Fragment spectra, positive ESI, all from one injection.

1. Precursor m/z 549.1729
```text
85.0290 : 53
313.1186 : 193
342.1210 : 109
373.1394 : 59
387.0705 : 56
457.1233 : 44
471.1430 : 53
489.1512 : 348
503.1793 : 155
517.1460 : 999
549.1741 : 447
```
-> Neutral losses: CH4O to 517.1460, C2H4O2 to 489.1512. Tentative formulas, best first: C25H29N2O12+ (100% of fragment height). Assuming C25H29N2O12+: fragment formulas: 517.1460 C24H25N2O11+, 489.1512 C23H25N2O10+, 387.0705 C19H15O9+, 373.1394 C19H21N2O6+, 342.1210 C15H20NO8+, 313.1186 C17H17N2O4+. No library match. Eluted at 4.3 min.

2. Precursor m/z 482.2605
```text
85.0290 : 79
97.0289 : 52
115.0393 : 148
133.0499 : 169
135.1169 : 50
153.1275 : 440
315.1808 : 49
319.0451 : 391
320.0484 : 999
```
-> Main product ions: 153.1275 C10H17O+, 133.0499 C5H9O4+, 115.0393 C5H7O3+, 85.0290 C4H5O2+. C21H40NO11+; most likely C21H36O11 as [M+NH4]+. No structure assigned. Some main peaks are unassigned, so the spectrum may be mixed. Eluted at 4.3 min.

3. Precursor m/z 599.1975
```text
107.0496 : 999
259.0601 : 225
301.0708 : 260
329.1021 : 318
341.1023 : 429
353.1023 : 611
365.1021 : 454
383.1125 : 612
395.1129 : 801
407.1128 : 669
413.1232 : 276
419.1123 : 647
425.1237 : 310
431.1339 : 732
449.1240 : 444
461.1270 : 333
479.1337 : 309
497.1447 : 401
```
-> Assigned ions: 431.1339 C22H23O9+, 419.1123 C24H19O7+, 107.0496 C7H7O+. [M+H]+ of C27H34O15; best candidate, uncertain: Phloretin + C-Hex, C-Hex, O=C(CCc1ccc(O)cc1)c1c(O)c(C2OC(CO)C(O)C(O)C2O)c(O)c(C2OC(CO)C(O)C(O)C2O)c1O. (p = 0.52). Eluted at 4.4 min.
Ranked candidates for C27H34O15 [M+H]+: Phloretin + C-Hex, C-Hex, O=C(CCc1ccc(O)cc1)c1c(O)c(C2OC(CO)C(O)C(O)C2O)c(O)c(C2OC(CO)C(O)C(O)C2O)c1O 0.52 | O=C(CCc1cc(C2OC(CO)C(O)C(O)C2O)c(O)c(C2OC(CO)C(O)C(O)C2O)c1)c1c(O)cc(O)cc1O 0.03 | something else 0.45

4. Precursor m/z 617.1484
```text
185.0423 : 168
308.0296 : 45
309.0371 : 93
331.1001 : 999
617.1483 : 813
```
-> Fragments: 331.1001 C12H20NaO9+, 309.0371 C15H10NaO6+, 185.0423 C6H10NaO5+. [M+Na]+ of C27H30O15; probably kaempferol-3-O-rutinoside, CC1OC(OCC2OC(Oc3c(-c4ccc(O)cc4)oc4cc(O)cc(O)c4c3=O)C(O)C(O)C2O)C(O)C(O)C1O or a near isomer. Likely class: Flavonoids. (p = 0.82). Eluted at 4.4 min.
Ranked candidates for C27H30O15 [M+Na]+: kaempferol-3-O-rutinoside, CC1OC(OCC2OC(Oc3c(-c4ccc(O)cc4)oc4cc(O)cc(O)c4c3=O)C(O)C(O)C2O)C(O)C(O)C1O 0.82 | something else 0.18

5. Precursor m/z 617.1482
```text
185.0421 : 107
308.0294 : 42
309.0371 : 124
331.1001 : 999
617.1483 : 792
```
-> Peaks explained: 331.1001 C12H20NaO9+, 309.0371 C15H10NaO6+, 185.0421 C6H10NaO5+. [M+Na]+ of C27H30O15; probably kaempferol-3-O-rutinoside, CC1OC(OCC2OC(Oc3c(-c4ccc(O)cc4)oc4cc(O)cc(O)c4c3=O)C(O)C(O)C2O)C(O)C(O)C1O or a near isomer. (p = 0.83). Eluted at 4.4 min.
Ranked candidates for C27H30O15 [M+Na]+: kaempferol-3-O-rutinoside, CC1OC(OCC2OC(Oc3c(-c4ccc(O)cc4)oc4cc(O)cc(O)c4c3=O)C(O)C(O)C2O)C(O)C(O)C1O 0.83 | something else 0.17

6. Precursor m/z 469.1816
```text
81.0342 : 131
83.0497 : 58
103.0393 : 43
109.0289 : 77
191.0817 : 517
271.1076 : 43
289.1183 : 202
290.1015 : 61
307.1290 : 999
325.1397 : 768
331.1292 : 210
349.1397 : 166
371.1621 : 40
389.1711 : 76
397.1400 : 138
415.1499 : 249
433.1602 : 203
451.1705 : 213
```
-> Neutral losses: H2O to 451.1705, 2 H2O to 433.1602, 3 H2O to 415.1499, C6H10O5 to 307.1290. Fragments: 451.1705 C21H27N2O9+, 415.1499 C21H23N2O7+, 331.1292 C17H19N2O5+, 325.1397 C15H21N2O6+, 307.1290 C15H19N2O5+, 191.0817 C10H11N2O2+. Best ion formula, uncertain: C21H29N2O10+. (p = 0.85). Eluted at 4.4 min.

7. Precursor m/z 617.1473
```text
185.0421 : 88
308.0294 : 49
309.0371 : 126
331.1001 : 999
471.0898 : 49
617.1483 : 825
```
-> Peaks explained: 471.0898 C21H20NaO11+, 331.1001 C12H20NaO9+, 309.0371 C15H10NaO6+, 185.0421 C6H10NaO5+. [M+Na]+ of C27H30O15; probably kaempferol-3-O-rutinoside, CC1OC(OCC2OC(Oc3c(-c4ccc(O)cc4)oc4cc(O)cc(O)c4c3=O)C(O)C(O)C2O)C(O)C(O)C1O or a near isomer. Likely class: Flavonoids. (p = 0.83). Eluted at 4.4 min.
Ranked candidates for C27H30O15 [M+Na]+: kaempferol-3-O-rutinoside, CC1OC(OCC2OC(Oc3c(-c4ccc(O)cc4)oc4cc(O)cc(O)c4c3=O)C(O)C(O)C2O)C(O)C(O)C1O 0.83 | something else 0.17

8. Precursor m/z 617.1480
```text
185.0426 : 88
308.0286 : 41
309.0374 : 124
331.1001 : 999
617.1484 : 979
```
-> Main product ions: 331.1001 C12H20NaO9+, 309.0374 C15H10NaO6+, 185.0426 C6H10NaO5+. [M+Na]+ of C27H30O15; probably kaempferol-3-O-rutinoside, CC1OC(OCC2OC(Oc3c(-c4ccc(O)cc4)oc4cc(O)cc(O)c4c3=O)C(O)C(O)C2O)C(O)C(O)C1O or a near isomer. Likely class: Flavonoids. (p = 0.82). Eluted at 4.5 min.
Ranked candidates for C27H30O15 [M+Na]+: kaempferol-3-O-rutinoside, CC1OC(OCC2OC(Oc3c(-c4ccc(O)cc4)oc4cc(O)cc(O)c4c3=O)C(O)C(O)C2O)C(O)C(O)C1O 0.82 | something else 0.18

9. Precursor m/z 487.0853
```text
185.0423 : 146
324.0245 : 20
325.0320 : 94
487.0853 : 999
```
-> Neutral losses: C6H10O5 to 325.0320. Fragments: 325.0320 C15H10NaO7+, 185.0423 C6H10NaO5+. [M+Na]+ of C21H20O12; a weak lead is Hyperoside, O=c1c(OC2OC(CO)C(O)C(O)C2O)c(-c2ccc(O)c(O)c2)oc2cc(O)cc(O)c12 or something close to it. (p = 0.65). Eluted at 4.5 min.
Ranked candidates for C21H20O12 [M+Na]+: Hyperoside, O=c1c(OC2OC(CO)C(O)C(O)C2O)c(-c2ccc(O)c(O)c2)oc2cc(O)cc(O)c12 0.65 | Isoquercitroside, O=c1c(OC2OC(C(O)CO)C(O)C2O)c(-c2ccc(O)c(O)c2)oc2cc(O)cc(O)c12 0.08 | something else 0.27

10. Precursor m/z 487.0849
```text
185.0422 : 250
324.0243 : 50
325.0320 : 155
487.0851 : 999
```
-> Neutral losses: C6H10O5 to 325.0320. Main product ions: 325.0320 C15H10NaO7+, 185.0422 C6H10NaO5+. [M+Na]+ of C21H20O12; a weak lead is Hyperoside, O=c1c(OC2OC(CO)C(O)C(O)C2O)c(-c2ccc(O)c(O)c2)oc2cc(O)cc(O)c12 or something close to it. Likely class: Flavonoids. (p = 0.65). Eluted at 4.5 min.
Ranked candidates for C21H20O12 [M+Na]+: Hyperoside, O=c1c(OC2OC(CO)C(O)C(O)C2O)c(-c2ccc(O)c(O)c2)oc2cc(O)cc(O)c12 0.65 | Isoquercitroside, O=c1c(OC2OC(C(O)CO)C(O)C2O)c(-c2ccc(O)c(O)c2)oc2cc(O)cc(O)c12 0.08 | something else 0.27

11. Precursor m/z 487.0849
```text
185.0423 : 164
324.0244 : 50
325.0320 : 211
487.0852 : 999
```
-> Neutral losses: C6H10O5 to 325.0320. Fragment formulas: 325.0320 C15H10NaO7+, 185.0423 C6H10NaO5+. [M+Na]+ of C21H20O12; a weak lead is Hyperoside, O=c1c(OC2OC(CO)C(O)C(O)C2O)c(-c2ccc(O)c(O)c2)oc2cc(O)cc(O)c12 or something close to it. Likely class: Flavonoids. (p = 0.65). Eluted at 4.5 min.
Ranked candidates for C21H20O12 [M+Na]+: Hyperoside, O=c1c(OC2OC(CO)C(O)C(O)C2O)c(-c2ccc(O)c(O)c2)oc2cc(O)cc(O)c12 0.65 | Isoquercitroside, O=c1c(OC2OC(C(O)CO)C(O)C2O)c(-c2ccc(O)c(O)c2)oc2cc(O)cc(O)c12 0.08 | something else 0.27

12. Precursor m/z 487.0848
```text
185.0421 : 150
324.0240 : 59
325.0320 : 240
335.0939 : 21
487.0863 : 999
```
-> Neutral losses: C6H10O5 to 325.0320. Main product ions: 335.0939 C20H15O5+, 325.0320 C15H10NaO7+, 185.0421 C6H10NaO5+. [M+Na]+ of C21H20O12; a weak lead is Hyperoside, O=c1c(OC2OC(CO)C(O)C(O)C2O)c(-c2ccc(O)c(O)c2)oc2cc(O)cc(O)c12 or something close to it. (p = 0.65). Eluted at 4.5 min.
Ranked candidates for C21H20O12 [M+Na]+: Hyperoside, O=c1c(OC2OC(CO)C(O)C(O)C2O)c(-c2ccc(O)c(O)c2)oc2cc(O)cc(O)c12 0.65 | Isoquercitroside, O=c1c(OC2OC(C(O)CO)C(O)C2O)c(-c2ccc(O)c(O)c2)oc2cc(O)cc(O)c12 0.08 | something else 0.27

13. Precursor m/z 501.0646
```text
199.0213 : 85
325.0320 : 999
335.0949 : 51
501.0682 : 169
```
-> Neutral losses: C6H8O6 to 325.0320. [M+Na]+ of C21H18O13; a weak lead is Quercetin 7-glucuronide, O=C(O)C1OC(Oc2cc(O)c3c(=O)c(O)c(-c4ccc(O)c(O)c4)oc3c2)C(O)C(O)C1O or something close to it. (p = 0.51). Eluted at 4.6 min.
Ranked candidates for C21H18O13 [M+Na]+: Quercetin-3-O-glucuronide, O=C(O)C1OC(Oc2c(-c3ccc(O)c(O)c3)oc3cc(O)cc(O)c3c2=O)C(O)C(O)C1O 0.30 | O=C(O)C1OC(Oc2cc(O)cc3oc(-c4ccc(O)c(O)c4)c(O)c(=O)c23)C(O)C(O)C1O 0.04 | Quercetin 7-glucuronide, O=C(O)C1OC(Oc2cc(O)c3c(=O)c(O)c(-c4ccc(O)c(O)c4)oc3c2)C(O)C(O)C1O 0.03 | something else 0.63

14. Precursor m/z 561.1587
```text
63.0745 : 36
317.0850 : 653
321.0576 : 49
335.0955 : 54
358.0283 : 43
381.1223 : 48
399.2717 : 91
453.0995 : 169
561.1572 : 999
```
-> C25H30NaO13+; most likely C25H30O13 as [M+Na]+. No structure assigned. This scan alone may not settle the call. (p = 0.92). Eluted at 4.7 min.
Ranked candidates for C25H30O13 [M+Na]+: O=C(OCc1ccccc1)c1c(O)cccc1OC1OC(COC2OCC(O)C(O)C2O)C(O)C(O)C1O (in silico) 0.14 | O=C(OCc1ccccc1)c1c(O)cccc1OC1OC(COC2OCC(O)(CO)C2O)C(O)C(O)C1O 0.07 | something else 0.79

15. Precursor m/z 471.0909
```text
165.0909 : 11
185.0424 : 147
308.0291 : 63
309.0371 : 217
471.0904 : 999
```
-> Neutral losses: C6H10O5 to 309.0371. Peaks explained: 309.0371 C15H10NaO6+, 185.0424 C6H10NaO5+. [M+Na]+ of C21H20O11; probably Kaempferol-3-O-glucoside, O=c1c(OC2OC(CO)C(O)C(O)C2O)c(-c2ccc(O)cc2)oc2cc(O)cc(O)c12 or a near isomer. (p = 0.82). Eluted at 4.7 min.
Ranked candidates for C21H20O11 [M+Na]+: Kaempferol-3-O-glucoside, O=c1c(OC2OC(CO)C(O)C(O)C2O)c(-c2ccc(O)cc2)oc2cc(O)cc(O)c12 0.82 | kaempferol 3-O-glucofuranoside, O=c1c(OC2OC(C(O)CO)C(O)C2O)c(-c2ccc(O)cc2)oc2cc(O)cc(O)c12 0.04 | something else 0.14

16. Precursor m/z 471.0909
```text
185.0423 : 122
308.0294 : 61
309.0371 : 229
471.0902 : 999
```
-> Neutral losses: C6H10O5 to 309.0371. Peaks explained: 309.0371 C15H10NaO6+, 185.0423 C6H10NaO5+. [M+Na]+ of C21H20O11; probably Kaempferol-3-O-glucoside, O=c1c(OC2OC(CO)C(O)C(O)C2O)c(-c2ccc(O)cc2)oc2cc(O)cc(O)c12 or a near isomer. (p = 0.82). Eluted at 4.8 min.
Ranked candidates for C21H20O11 [M+Na]+: Kaempferol-3-O-glucoside, O=c1c(OC2OC(CO)C(O)C(O)C2O)c(-c2ccc(O)cc2)oc2cc(O)cc(O)c12 0.82 | kaempferol 3-O-glucofuranoside, O=c1c(OC2OC(C(O)CO)C(O)C2O)c(-c2ccc(O)cc2)oc2cc(O)cc(O)c12 0.04 | something else 0.14

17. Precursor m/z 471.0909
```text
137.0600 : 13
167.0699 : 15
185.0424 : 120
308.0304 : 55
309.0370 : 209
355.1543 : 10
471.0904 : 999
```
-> Neutral losses: C6H10O5 to 309.0370. Fragment formulas: 309.0370 C15H10NaO6+, 185.0424 C6H10NaO5+. [M+Na]+ of C21H20O11; probably Kaempferol-3-O-glucoside, O=c1c(OC2OC(CO)C(O)C(O)C2O)c(-c2ccc(O)cc2)oc2cc(O)cc(O)c12 or a near isomer. Likely class: Flavonoids. (p = 0.81). Eluted at 4.8 min.
Ranked candidates for C21H20O11 [M+Na]+: Kaempferol-3-O-glucoside, O=c1c(OC2OC(CO)C(O)C(O)C2O)c(-c2ccc(O)cc2)oc2cc(O)cc(O)c12 0.81 | kaempferol 3-O-glucofuranoside, O=c1c(OC2OC(C(O)CO)C(O)C2O)c(-c2ccc(O)cc2)oc2cc(O)cc(O)c12 0.04 | something else 0.15

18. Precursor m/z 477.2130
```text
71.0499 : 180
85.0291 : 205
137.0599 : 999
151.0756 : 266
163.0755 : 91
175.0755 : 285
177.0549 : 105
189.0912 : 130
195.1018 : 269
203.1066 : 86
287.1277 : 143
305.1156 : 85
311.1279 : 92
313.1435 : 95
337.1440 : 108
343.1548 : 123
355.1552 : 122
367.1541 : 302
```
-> Assigned ions: 367.1541 C22H23O5+, 175.0755 C11H11O2+, 137.0599 C8H9O2+. C25H33O9+; most likely C25H32O9 as [M+H]+. No structure assigned. (p = 0.85). Eluted at 4.8 min.

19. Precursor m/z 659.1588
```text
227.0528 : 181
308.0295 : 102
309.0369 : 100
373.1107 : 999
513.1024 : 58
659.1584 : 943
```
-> Fragment formulas: 373.1107 C14H22NaO10+, 227.0528 C8H12NaO6+. C29H32NaO16+; most likely C29H32O16 as [M+Na]+. No structure assigned. Likely class: Flavonoids. (p = 0.99). Eluted at 4.9 min.
Ranked candidates for C29H32O16 [M+Na]+: CC(=O)OCC1OC(Oc2c(-c3ccc(O)cc3)oc3cc(O)cc(O)c3c2=O)C(OC2OC(C)C(O)C(O)C2O)C(O)C1O (in silico) 0.10 | something else 0.90

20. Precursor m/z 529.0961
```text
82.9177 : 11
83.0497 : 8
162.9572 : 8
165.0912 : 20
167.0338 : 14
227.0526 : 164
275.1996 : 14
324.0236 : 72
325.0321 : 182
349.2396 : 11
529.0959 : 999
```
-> Assigned ions: 325.0321 C15H10NaO7+, 227.0526 C8H12NaO6+, 165.0912 C10H13O2+. [M+Na]+ of C23H22O13; a weak lead is Quercetin-3-O-glucosyl-6''-acetate, CC(=O)OCC1OC(Oc2c(-c3ccc(O)c(O)c3)oc3cc(O)cc(O)c3c2=O)C(O)C(O)C1O or something close to it. (p = 0.56). Eluted at 4.9 min.
Ranked candidates for C23H22O13 [M+Na]+: Quercetin-3-O-glucosyl-6''-acetate, CC(=O)OCC1OC(Oc2c(-c3ccc(O)c(O)c3)oc3cc(O)cc(O)c3c2=O)C(O)C(O)C1O 0.56 | something else 0.44

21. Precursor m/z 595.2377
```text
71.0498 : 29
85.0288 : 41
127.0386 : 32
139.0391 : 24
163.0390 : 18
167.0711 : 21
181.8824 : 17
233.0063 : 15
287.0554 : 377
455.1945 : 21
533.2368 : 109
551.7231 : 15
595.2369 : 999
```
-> Best ion formula, uncertain: C29H39O13+. This scan alone may not settle the call. (p = 0.69). Eluted at 4.9 min.

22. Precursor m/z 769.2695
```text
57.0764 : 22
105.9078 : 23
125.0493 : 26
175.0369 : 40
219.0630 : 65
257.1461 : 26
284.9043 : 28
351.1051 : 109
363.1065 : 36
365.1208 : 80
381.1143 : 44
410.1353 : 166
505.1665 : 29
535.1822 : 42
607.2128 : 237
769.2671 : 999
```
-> Assigned ions: 365.1208 C16H22NaO8+, 351.1051 C15H20NaO8+. C37H46NaO16+; most likely C37H46O16 as [M+Na]+. No structure assigned. (p = 0.97). Eluted at 5.0 min.
Ranked candidates for C37H46O16 [M+Na]+: COc1cc(C2OCC3C(c4cc(OC)c(OC(CO)C(O)c5ccc(OC6OC(CO)C(O)C(O)C6O)c(OC)c5)c(OC)c4)OCC23)ccc1O (in silico) 0.14 | COc1cc(C2OC(c3cc(OC)c(OC(CO)C(O)c4ccc(OC5OC(CO)C(O)C(O)C5O)c(OC)c4)c(OC)c3)C3COCC23)ccc1O 0.04 | something else 0.82

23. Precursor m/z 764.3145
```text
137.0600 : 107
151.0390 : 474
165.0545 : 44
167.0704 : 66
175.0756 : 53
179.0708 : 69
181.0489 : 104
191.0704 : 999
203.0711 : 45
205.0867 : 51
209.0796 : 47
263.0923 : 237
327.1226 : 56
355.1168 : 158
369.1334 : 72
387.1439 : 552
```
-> Fragment formulas: 387.1439 C21H23O7+, 191.0704 C11H11O3+. [M+NH4]+ of C37H46O16; a weak lead is COc1cc(C2OC(c3cc(OC)c(OC(CO)C(O)c4ccc(OC5OC(CO)C(O)C(O)C5O)c(OC)c4)c(OC)c3)C3COCC23)ccc1O or something close to it. (p = 0.52). Eluted at 5.0 min.

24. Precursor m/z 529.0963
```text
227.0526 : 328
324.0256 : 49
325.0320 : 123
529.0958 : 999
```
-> Main product ions: 325.0320 C15H10NaO7+, 227.0526 C8H12NaO6+. [M+Na]+ of C23H22O13; a weak lead is Quercetin-3-O-glucosyl-6''-acetate, CC(=O)OCC1OC(Oc2c(-c3ccc(O)c(O)c3)oc3cc(O)cc(O)c3c2=O)C(O)C(O)C1O or something close to it. (p = 0.56). Eluted at 5.0 min.
Ranked candidates for C23H22O13 [M+Na]+: Quercetin-3-O-glucosyl-6''-acetate, CC(=O)OCC1OC(Oc2c(-c3ccc(O)c(O)c3)oc3cc(O)cc(O)c3c2=O)C(O)C(O)C1O 0.56 | something else 0.44

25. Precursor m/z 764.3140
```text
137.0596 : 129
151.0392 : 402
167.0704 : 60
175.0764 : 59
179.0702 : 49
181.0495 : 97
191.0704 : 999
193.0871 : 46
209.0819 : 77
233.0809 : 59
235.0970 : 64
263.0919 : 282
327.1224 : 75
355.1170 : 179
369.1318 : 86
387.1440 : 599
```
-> Assigned ions: 387.1440 C21H23O7+, 263.0919 C14H15O5+, 191.0704 C11H11O3+, 181.0495 C9H9O4+, 151.0392 C8H7O3+, 137.0596 C8H9O2+. [M+NH4]+ of C37H46O16; a weak lead is COc1cc(C2OC(c3cc(OC)c(OC(CO)C(O)c4ccc(OC5OC(CO)C(O)C(O)C5O)c(OC)c4)c(OC)c3)C3COCC23)ccc1O or something close to it. (p = 0.52). Eluted at 5.0 min.

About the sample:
Sample origin: Hamamelis vernalis
MS platform: Orbitrap Fusion
Material: leaf
Setting: botanical garden, adult live plants
Data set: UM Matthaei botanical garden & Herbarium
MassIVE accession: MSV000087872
